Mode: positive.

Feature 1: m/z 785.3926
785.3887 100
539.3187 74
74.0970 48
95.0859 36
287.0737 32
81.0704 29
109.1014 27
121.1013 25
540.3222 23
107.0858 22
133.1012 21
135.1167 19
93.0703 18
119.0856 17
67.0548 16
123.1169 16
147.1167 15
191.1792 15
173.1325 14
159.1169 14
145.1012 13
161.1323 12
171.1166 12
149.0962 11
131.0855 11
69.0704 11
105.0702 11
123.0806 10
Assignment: Low-mass fragments fit 161.1323 C12H17+, 123.0806 C8H11O+, 119.0856 C9H11+, 109.1014 C8H13+, 107.0858 C8H11+, 105.0702 C8H9+, 95.0859 C7H11+, 93.0703 C7H9+, 81.0704 C6H9+, 69.0704 C5H9+. Observed at 577 s.

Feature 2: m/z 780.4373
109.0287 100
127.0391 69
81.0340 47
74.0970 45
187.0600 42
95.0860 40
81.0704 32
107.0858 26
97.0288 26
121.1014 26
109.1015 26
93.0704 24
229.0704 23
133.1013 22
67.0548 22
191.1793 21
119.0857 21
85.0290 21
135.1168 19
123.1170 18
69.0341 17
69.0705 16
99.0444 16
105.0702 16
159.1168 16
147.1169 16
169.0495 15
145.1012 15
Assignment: Best ion formula, uncertain: C37H66NO16+. Observed at 578 s.
Annotated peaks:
67.0548: C5H7+
69.0341: C4H5O+
69.0705: C5H9+
81.0340: C5H5O+
81.0704: C6H9+
85.0290: C4H5O2+
93.0704: C7H9+
95.0860: C7H11+
97.0288: C5H5O2+
99.0444: C5H7O2+
105.0702: C8H9+
107.0858: C8H11+
109.0287: C6H5O2+
109.1015: C8H13+
119.0857: C9H11+
127.0391: C6H7O3+
169.0495: C8H9O4+
187.0600: C8H11O5+
191.1793: C14H23+
229.0704: C10H13O6+

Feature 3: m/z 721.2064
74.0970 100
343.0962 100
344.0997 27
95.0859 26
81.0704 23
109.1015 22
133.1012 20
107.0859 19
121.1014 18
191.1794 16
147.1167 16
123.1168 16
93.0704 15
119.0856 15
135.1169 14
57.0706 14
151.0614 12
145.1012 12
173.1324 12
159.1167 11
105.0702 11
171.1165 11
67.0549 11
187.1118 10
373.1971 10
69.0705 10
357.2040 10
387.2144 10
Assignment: Low-mass fragments fit 151.0614 C6H7N4O+, 119.0856 C9H11+, 109.1015 C8H13+, 107.0859 C8H11+, 105.0702 C8H9+, 95.0859 C7H11+, 93.0704 C7H9+, 81.0704 C6H9+. Observed at 578 s.

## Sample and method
Source given for the study: environmental samples
Mass spectrometer: Q Exactive HF
Preparation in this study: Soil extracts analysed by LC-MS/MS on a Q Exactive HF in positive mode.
Material: forest soil
Setting: forest
Method: positive mode LC-MS/MS, Q Exactive HF
Data set: Tuebingen Forest Soil Meta-Metabolome
Repository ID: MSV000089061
